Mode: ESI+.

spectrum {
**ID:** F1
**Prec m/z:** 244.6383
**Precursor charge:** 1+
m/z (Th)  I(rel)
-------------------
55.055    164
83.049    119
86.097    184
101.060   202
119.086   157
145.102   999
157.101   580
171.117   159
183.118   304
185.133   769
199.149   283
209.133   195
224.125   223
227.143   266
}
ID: No formula scored well. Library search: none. Eluted at 253 s.

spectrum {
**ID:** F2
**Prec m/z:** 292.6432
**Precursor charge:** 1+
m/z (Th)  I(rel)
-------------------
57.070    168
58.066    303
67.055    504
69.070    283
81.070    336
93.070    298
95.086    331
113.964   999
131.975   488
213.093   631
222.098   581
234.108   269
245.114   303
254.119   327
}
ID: Low-mass fragments fit 81.070 C6H9+, 69.070 C5H9+, 67.055 C5H7+, 58.066 C3H8N+, 57.070 C4H9+. No formula scored well. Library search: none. Eluted at 254 s.

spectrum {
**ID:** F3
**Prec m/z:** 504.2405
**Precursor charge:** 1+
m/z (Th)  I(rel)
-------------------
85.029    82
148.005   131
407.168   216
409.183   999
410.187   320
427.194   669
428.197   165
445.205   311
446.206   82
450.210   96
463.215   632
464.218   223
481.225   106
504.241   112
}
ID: Low-mass fragments fit 85.029 C4H5O2+. No formula scored well. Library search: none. Eluted at 257 s.

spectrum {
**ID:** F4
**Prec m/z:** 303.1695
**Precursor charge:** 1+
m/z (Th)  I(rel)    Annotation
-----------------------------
81.070    37
95.086    59        C7H11+
109.102   47        C8H13+ (loss of C9H10N2O3)
124.076   219       C7H10NO+ (loss of C10H13NO2)
138.092   35
165.164   72
180.103   999       C10H14NO2+ (loss of C7H9NO)
181.106   106
189.165   55        C14H21+ (loss of C3H2N2O3)
207.175   32
223.117   42
232.122   37
241.128   46
303.171   51        C17H23N2O3+ (precursor)
}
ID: Ion formula probably C17H23N2O3+. Eluted at 272 s.

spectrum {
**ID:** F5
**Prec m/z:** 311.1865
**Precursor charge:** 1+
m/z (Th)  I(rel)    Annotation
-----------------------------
57.070    161       C4H9+
84.960    129
153.055   96        C8H9O3+ (loss of C9H18O2)
192.912   160
209.118   999       C12H17O3+ (loss of C5H10O2)
210.121   129
220.907   97
237.113   877       C13H17O4+ (loss of C4H10O)
238.116   162
248.901   295
254.248   159
255.123   185       C13H19O5+ (loss of C4H8)
266.912   179
271.917   95
}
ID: Ion formula probably C17H27O5+. Eluted at 272 s.

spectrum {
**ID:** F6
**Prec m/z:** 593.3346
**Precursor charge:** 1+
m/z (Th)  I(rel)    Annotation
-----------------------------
124.076   108       C7H10NO+
180.102   999       C10H14NO2+
181.106   102
303.171   420       C17H23N2O3+
304.174   81
343.166   34
344.173   36
468.250   28
}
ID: Tentatively Urobilinogen, CCC1=C(C)C(Cc2[nH]c(Cc3[nH]c(CC4NC(=O)C(C)=C4CC)c(C)c3CCC(=O)O)c(CCC(=O)O)c2C)NC1=O (C33H44N4O6, [M+H]+). Class: Tetrapyrroles and derivatives. Eluted at 275 s.
Ranked candidates for C33H44N4O6 [M+H]+: Urobilinogen, CCC1=C(C)C(Cc2[nH]c(Cc3[nH]c(CC4NC(=O)C(C)=C4CC)c(C)c3CCC(=O)O)c(CCC(=O)O)c2C)NC1=O, p=0.65 | CCC1=C(C)C(Cc2[nH]c(Cc3[nH]c(CC4NC(=O)C(CC)=C4C)c(C)c3CCC(=O)O)c(CCC(=O)O)c2C)NC1=O, p=0.06 | other, p=0.29

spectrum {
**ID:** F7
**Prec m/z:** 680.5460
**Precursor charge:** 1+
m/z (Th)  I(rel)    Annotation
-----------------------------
95.086    32
121.101   20
224.238   77        C15H30N+
236.238   52        C16H30N+
254.248   999       C16H32NO+
255.252   163
272.259   153       C16H34NO2+
}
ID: A weak lead: HexCer 34:2;O2, C40H75NO8, [M+H-H2O]+. Eluted at 276 s.

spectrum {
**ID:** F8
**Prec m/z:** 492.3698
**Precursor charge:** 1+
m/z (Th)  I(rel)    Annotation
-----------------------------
95.086    73        C7H11+
100.076   999       C5H10NO+
107.086   75        C8H11+
109.102   81        C8H13+
118.087   264       C5H12NO2+
156.077   84
165.092   94        C10H13O2+
184.074   137       C9H12O4+•
200.129   88        C10H18NO3+
339.269   95
456.348   636       C29H46NO3+ (loss of 2 H2O)
457.352   204
465.253   83
474.359   148       C29H48NO4+ (loss of H2O)
}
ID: Likely Val-DCA, CC(C)C(NC(=O)CCC(C)C1CCC2C3CCC4CC(O)CCC4(C)C3CC(O)C12C)C(=O)O or a close isomer (C29H49NO5, [M+H]+). Class: Steroids and steroid derivatives. Eluted at 276 s.

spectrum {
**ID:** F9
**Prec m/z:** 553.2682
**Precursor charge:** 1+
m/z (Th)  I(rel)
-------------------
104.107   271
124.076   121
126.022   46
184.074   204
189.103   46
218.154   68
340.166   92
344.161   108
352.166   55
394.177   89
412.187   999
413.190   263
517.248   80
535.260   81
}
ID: Low-mass fragments fit 124.076 C7H10NO+, 104.107 C5H14NO+. No formula scored well. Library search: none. Eluted at 278 s.

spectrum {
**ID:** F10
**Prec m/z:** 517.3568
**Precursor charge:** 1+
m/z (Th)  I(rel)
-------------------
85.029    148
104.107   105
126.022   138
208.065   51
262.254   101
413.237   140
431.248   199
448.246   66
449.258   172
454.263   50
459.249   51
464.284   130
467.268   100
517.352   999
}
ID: Low-mass fragments fit 104.107 C5H14NO+, 85.029 C4H5O2+. No formula scored well. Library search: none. Eluted at 279 s.

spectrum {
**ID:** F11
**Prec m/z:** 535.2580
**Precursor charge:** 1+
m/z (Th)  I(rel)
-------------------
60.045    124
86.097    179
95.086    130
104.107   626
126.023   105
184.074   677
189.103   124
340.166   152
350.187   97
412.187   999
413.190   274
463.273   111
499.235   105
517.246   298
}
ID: Losses from the precursor: H2O to 517.246. Low-mass fragments fit 104.107 C5H14NO+, 95.086 C7H11+, 86.097 C5H12N+, 60.045 C2H6NO+. Tentative formulas, best first: C28H40ClN2O6+ 0.12. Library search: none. Eluted at 284 s.

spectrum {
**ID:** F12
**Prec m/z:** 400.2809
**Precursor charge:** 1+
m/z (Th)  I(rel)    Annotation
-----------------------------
60.081    88        C3H10N+
74.024    38
85.029    45        C4H5O2+
87.056    245       C3H7N2O+
88.039    40        C3H6NO2+
95.086    46        C7H11+
102.055   51        C4H8NO2+
133.061   999       C4H9N2O3+
134.065   44
173.056   66        C6H9N2O4+
211.206   61        C14H27O+ (loss of C6H11N3O4)
240.233   42        C15H30NO+ (loss of C5H8N2O4)
268.228   63        C16H30NO2+ (loss of C4H8N2O3)
358.283   40
}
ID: [M+H]+ of C20H37N3O5; a weak lead is CCCCCCCCCCCCCC(=O)NCC(=O)NC(CC(N)=O)C(=O)O or something close to it. Class: Carboxylic acids and derivatives. Eluted at 298 s.
Ranked candidates for C20H37N3O5 [M+H]+: CCCCCCCCCCCCCC(=O)NCC(=O)NC(CC(N)=O)C(=O)O, p=0.67 | other, p=0.33

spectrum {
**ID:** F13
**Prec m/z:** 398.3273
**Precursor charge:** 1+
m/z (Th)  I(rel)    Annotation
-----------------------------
57.034    207       C3H5O+
60.045    230       C2H6NO+
67.055    190       C5H7+
81.070    275       C6H9+
85.029    824       C4H5O2+
86.097    999       C5H12N+
87.100    291
95.086    277       C7H11+
103.039   435       C4H7O3+
109.102   190       C8H13+
132.103   526       C6H14NO2+
133.106   225
278.285   429       C19H36N+ (loss of C4H8O4)
306.280   240       C20H36NO+ (loss of C3H8O3)
}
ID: Ion formula probably C23H44NO4+. Eluted at 346 s.

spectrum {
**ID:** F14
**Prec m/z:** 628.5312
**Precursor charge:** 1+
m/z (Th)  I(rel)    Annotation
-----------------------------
60.045    999       C2H6NO+
67.055    219       C5H7+
79.055    164       C6H7+
81.070    226       C6H9+
91.054    157       C7H7+
93.070    194       C7H9+
95.086    210       C7H11+
105.070   118       C8H9+
107.086   116       C8H11+
131.086   125       C10H11+
264.269   456       C18H34N+
282.280   361       C18H36NO+
300.290   288       C18H38NO2+
610.521   148       C40H68NO3+ (loss of H2O)
}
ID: Ion formula probably C40H70NO4+. Eluted at 382 s.

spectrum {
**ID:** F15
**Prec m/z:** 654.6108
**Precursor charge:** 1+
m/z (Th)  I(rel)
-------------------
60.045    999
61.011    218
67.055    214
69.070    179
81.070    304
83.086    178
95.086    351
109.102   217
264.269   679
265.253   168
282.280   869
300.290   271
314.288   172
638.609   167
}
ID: Low-mass fragments fit 109.102 C8H13+, 95.086 C7H11+, 83.086 C6H11+, 81.070 C6H9+, 69.070 C5H9+, 67.055 C5H7+, 60.045 C2H6NO+. No formula scored well. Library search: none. Eluted at 391 s.

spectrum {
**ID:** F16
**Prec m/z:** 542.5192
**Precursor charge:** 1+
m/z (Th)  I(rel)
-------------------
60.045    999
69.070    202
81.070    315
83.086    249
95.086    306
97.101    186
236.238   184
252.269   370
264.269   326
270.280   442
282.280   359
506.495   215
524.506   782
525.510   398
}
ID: Low-mass fragments fit 97.101 C7H13+, 95.086 C7H11+, 83.086 C6H11+, 81.070 C6H9+, 69.070 C5H9+, 60.045 C2H6NO+. No formula scored well. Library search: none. Eluted at 403 s.

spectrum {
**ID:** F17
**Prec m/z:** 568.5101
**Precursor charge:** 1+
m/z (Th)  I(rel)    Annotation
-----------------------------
81.070    42        C6H9+
82.065    92        C5H8N+
95.086    40        C7H11+
252.269   74        C17H34N+
264.269   999       C18H34N+
265.273   488
266.275   63
281.295   144
282.280   567       C18H36NO+
283.283   164
292.300   125       C20H38N+
293.304   165
299.306   90
311.315   41
}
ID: Likely the lipid Cer 38:5;O2 (C38H67NO3, [M+H-H2O]+). Eluted at 404 s.

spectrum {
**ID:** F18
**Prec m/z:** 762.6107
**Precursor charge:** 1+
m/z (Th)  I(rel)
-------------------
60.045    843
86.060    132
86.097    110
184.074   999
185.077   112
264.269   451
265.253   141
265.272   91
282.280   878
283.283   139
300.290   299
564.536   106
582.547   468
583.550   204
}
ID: Losses from the precursor: C6H12O6 to 582.547. Low-mass fragments fit 86.097 C5H12N+, 86.060 C4H8NO+, 60.045 C2H6NO+. No formula scored well. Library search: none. Eluted at 405 s.

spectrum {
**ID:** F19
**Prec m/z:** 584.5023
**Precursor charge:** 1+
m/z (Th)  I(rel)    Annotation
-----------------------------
60.045    66        C2H6NO+
69.070    28        C5H9+
76.040    137       C2H6NO2+
95.086    32        C7H11+
97.101    34        C7H13+
109.102   27        C8H13+
237.222   41        C16H29O+
264.269   165       C18H34N+
282.279   100       C18H36NO+
283.283   78
312.254   185       C18H34NO3+
330.264   76
566.551   26
584.502   999       C36H67NNaO3+ (precursor)
}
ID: Ion formula probably C36H67NNaO3+. This ion alone may not settle the call. Eluted at 414 s.

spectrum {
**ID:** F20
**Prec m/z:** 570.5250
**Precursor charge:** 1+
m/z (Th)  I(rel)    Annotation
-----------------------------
56.050    21
60.045    58        C2H6NO+
67.055    24
81.070    34
82.065    53        C5H8N+
93.070    23
95.086    35
121.102   24
252.269   87        C17H34N+
264.269   999       C18H34N+
265.273   204
282.280   177       C18H36NO+
283.283   54
554.516   24
}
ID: A weak lead: Cer 38:4;O2, C38H69NO3, [M+H-H2O]+. Eluted at 421 s.

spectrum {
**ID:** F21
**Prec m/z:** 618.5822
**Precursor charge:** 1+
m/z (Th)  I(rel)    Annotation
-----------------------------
56.050    32
67.055    33
81.070    41        C6H9+
82.065    69        C5H8N+
93.070    29
95.086    40        C7H11+
250.253   71        C17H32N+
252.269   33
264.269   268       C18H34N+
265.273   50
280.300   76        C19H38N+
292.300   999       C20H38N+
293.304   224
310.311   104       C20H40NO+
}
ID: Likely formula C40H75NO3 ([M+H]+, ion C40H76NO3+). Eluted at 446 s.

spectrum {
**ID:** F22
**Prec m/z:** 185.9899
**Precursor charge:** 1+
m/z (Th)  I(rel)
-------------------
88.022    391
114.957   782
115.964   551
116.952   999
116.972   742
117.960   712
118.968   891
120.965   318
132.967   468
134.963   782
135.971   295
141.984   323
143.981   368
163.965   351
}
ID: Likely inorganic or metal-containing ion. Eluted at 448 s.

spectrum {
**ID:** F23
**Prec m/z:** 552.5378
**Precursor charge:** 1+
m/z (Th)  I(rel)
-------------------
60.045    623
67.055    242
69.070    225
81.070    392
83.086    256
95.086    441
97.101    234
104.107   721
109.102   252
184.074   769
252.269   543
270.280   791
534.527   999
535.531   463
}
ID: Losses from the precursor: H2O to 534.527. Low-mass fragments fit 109.102 C8H13+, 104.107 C5H14NO+, 97.101 C7H13+, 95.086 C7H11+, 83.086 C6H11+, 81.070 C6H9+, 69.070 C5H9+, 67.055 C5H7+, 60.045 C2H6NO+. No formula scored well. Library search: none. Eluted at 449 s.

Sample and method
Source: Mus musculus
Instrument: Q-Exactive
Preparation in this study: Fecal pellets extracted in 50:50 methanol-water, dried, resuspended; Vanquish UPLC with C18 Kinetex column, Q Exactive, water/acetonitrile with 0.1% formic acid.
Material: feces
Title: assorted dataset
